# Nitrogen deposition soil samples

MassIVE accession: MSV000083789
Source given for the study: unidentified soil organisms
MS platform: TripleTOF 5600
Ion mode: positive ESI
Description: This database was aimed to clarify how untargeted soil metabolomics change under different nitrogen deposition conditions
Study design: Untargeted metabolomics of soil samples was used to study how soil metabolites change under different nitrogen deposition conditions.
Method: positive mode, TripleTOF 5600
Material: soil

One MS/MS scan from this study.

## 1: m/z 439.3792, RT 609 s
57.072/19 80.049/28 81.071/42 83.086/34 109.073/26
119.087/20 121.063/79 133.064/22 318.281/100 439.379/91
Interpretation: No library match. Formula: undetermined. Small ions: 119.087 C9H11+, 83.086 C6H11+, 81.071 C6H9+.
